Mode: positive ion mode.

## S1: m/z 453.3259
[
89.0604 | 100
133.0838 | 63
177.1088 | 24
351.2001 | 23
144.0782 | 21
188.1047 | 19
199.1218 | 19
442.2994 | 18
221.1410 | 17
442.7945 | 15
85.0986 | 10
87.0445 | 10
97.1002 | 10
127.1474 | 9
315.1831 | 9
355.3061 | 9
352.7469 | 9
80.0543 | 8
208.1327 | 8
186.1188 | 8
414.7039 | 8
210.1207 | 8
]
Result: By mass alone: 127.1474 C9H19+, 97.1002 C7H13+, 89.0604 C4H9O2+, 87.0445 C4H7O2+. Commonly read as 89.0604 (polyethylene glycol unit), though other structures fit. Retention 6.7 min.

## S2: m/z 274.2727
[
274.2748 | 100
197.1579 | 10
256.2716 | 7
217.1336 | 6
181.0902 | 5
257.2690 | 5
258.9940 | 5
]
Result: Ion formula probably C16H36NO2+. This scan alone may not settle the call. Retention 9.6 min.

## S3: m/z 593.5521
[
311.2925 | 100 <C20H39O2+>
310.3129 | 24
111.0789 | 23
247.2418 | 23 <C18H31+>
591.3834 | 17
311.2612 | 13
590.5339 | 12
96.0884 | 11
312.2873 | 10
266.2617 | 10
229.1944 | 9 <C17H25+>
265.2538 | 9
448.2340 | 9
177.1643 | 9 <C13H21+>
215.0992 | 9
254.8931 | 8
168.1139 | 8
188.1560 | 8
416.0545 | 8
590.9326 | 8
338.3456 | 8
109.1020 | 8 <C8H13+>
]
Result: Ion formula probably C38H73O4+. Estimated probability 0.60. Retention 9.6 min.

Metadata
Species: Homo sapiens
Acquired on: maXis
Study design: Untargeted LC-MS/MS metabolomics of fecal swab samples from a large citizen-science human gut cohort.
Clinical group: healthy
Extract: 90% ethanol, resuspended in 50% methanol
Material: feces
Data set: AmericanGut3K dataset
